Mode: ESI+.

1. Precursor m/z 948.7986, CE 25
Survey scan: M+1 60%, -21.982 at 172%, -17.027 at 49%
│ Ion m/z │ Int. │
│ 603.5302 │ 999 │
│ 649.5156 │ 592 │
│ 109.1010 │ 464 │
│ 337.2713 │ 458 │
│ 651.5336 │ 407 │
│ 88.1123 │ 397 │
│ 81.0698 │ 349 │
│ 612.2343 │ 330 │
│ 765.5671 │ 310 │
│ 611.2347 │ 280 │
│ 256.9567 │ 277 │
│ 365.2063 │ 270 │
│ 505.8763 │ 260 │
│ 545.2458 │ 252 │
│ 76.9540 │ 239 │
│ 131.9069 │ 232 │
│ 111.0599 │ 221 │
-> Fragment formulas: 651.5336 C43H71O4+, 109.1010 C8H13+, 81.0698 C6H9+. Composition C61H106NO6+; not identified further. It comes off at 363 s.

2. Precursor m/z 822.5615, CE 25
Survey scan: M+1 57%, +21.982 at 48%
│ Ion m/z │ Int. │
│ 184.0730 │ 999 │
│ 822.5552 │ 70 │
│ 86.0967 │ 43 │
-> Fragments: 184.0730 C5H15NO4P+, 86.0967 C5H12N+. Likely the lipid PC 38:6;O (C46H80NO9P, [M+H]+). (p = 0.89). It comes off at 302 s.

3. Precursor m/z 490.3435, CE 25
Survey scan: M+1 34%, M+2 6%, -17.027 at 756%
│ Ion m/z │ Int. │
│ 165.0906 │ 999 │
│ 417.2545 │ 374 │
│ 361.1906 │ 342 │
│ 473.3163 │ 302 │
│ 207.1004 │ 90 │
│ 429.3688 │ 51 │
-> Tentative composition C29H49NO3P+. This ion alone may not settle the call. It comes off at 308 s.

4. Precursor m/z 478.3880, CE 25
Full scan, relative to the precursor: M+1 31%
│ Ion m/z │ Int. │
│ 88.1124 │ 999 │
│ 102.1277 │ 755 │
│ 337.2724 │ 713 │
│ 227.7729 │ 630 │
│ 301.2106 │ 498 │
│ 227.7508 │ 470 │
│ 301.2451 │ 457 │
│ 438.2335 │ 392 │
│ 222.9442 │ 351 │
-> Tentative composition C29H52NO4+. Some main peaks are unassigned, so the spectrum may be mixed. It comes off at 373 s.

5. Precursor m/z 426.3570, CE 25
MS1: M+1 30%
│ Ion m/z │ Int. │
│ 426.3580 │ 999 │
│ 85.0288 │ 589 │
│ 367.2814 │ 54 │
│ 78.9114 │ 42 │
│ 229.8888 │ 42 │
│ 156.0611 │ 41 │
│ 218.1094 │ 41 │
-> Tentative composition C25H48NO4+. (p = 0.72). It comes off at 321 s.

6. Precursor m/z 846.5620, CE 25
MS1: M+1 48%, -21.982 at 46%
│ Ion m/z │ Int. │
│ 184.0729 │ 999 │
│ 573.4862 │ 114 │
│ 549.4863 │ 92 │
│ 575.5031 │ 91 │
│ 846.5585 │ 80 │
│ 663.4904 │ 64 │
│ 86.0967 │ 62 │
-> Tentative composition C46H82NNaO9P+. Likely class: Glycerophospholipids. This scan alone may not settle the call. (p = 0.83). It comes off at 371 s.

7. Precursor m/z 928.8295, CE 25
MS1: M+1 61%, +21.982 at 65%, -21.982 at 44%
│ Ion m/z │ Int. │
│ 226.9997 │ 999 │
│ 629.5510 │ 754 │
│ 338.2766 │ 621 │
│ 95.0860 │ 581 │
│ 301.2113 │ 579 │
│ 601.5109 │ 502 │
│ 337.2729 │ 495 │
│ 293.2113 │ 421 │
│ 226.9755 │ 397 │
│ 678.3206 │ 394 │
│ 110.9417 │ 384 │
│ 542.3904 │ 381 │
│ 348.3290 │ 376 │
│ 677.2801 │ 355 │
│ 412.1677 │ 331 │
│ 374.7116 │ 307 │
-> Composition C59H110NO6+; not identified further. It comes off at 315 s.

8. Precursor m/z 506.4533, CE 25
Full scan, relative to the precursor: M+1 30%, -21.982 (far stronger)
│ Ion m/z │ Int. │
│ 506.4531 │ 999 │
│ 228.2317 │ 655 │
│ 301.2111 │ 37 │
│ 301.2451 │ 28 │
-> Tentative composition C30H61NNaO3+. This ion alone may not settle the call. (p = 0.82). It comes off at 363 s.

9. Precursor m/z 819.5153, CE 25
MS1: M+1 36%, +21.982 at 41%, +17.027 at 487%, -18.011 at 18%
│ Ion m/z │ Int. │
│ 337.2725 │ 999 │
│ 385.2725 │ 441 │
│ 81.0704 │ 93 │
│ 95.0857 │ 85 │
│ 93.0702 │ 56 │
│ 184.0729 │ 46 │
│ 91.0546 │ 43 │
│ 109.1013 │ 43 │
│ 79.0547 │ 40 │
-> Tentative composition C46H76O10P+. It comes off at 360 s.

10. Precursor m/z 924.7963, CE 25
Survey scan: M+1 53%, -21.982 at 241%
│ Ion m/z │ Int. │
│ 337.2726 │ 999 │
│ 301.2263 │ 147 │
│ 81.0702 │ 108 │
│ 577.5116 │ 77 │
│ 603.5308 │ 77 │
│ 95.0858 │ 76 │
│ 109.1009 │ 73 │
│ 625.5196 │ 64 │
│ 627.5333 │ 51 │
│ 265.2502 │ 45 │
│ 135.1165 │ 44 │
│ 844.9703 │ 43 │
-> Composition C59H106NO6+; not identified further. This scan alone may not settle the call. It comes off at 298 s.

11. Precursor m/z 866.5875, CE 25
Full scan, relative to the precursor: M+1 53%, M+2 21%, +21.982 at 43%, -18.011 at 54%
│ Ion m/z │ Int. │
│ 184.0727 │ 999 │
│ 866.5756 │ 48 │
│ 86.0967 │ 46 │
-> A weak lead: PC 40:6;O2, C48H84NO10P, [M+H]+. (p = 0.68). It comes off at 351 s.

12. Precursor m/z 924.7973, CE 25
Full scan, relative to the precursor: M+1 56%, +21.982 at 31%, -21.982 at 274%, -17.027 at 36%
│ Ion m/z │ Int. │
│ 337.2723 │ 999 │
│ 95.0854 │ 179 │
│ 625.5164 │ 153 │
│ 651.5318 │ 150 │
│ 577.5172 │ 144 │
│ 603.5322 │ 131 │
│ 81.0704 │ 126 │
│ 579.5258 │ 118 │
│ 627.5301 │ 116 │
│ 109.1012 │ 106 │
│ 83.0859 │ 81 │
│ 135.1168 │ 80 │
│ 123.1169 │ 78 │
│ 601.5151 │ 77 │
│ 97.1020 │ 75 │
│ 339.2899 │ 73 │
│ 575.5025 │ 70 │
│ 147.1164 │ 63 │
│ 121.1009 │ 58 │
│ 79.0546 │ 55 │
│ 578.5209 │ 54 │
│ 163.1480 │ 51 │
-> Composition C59H106NO6+; not identified further. It comes off at 346 s.

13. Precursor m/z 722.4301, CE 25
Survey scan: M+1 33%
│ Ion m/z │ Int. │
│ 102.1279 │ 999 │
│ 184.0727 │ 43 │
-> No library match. Ranked ion formulas (unconfirmed): C35H64NO14+ 0.43. Low-mass fragments fit 102.1279 C6H16N+. It comes off at 365 s.

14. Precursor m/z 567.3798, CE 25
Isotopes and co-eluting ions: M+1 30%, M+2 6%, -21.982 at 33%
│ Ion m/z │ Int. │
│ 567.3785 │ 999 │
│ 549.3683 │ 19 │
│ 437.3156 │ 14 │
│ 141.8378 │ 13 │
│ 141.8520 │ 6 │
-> Likely formula C29H56N2O5S ([M+Na]+, ion C29H56N2NaO5S+). Likely class: Fatty Acyls. This ion alone may not settle the call. (p = 0.87). It comes off at 307 s.

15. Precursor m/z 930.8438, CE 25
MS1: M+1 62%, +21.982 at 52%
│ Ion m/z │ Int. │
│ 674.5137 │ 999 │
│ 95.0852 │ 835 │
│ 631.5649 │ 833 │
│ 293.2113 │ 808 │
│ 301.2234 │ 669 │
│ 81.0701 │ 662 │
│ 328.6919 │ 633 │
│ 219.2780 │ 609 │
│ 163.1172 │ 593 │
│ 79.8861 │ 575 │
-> Fragments: 631.5649 C41H75O4+, 293.2113 C18H29O3+, 95.0852 C7H11+, 81.0701 C6H9+. Tentative composition C59H112NO6+. It comes off at 313 s.

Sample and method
Organism: Mus musculus
Instrument: Thermo Q Exactive Plus Orbitrap
Material: liver
Genotype: wild type
Treatment: 24 h fasting then N-acetylcysteine
Method: positive mode, reversed phase C18
Time: 3 h NAC
Sample: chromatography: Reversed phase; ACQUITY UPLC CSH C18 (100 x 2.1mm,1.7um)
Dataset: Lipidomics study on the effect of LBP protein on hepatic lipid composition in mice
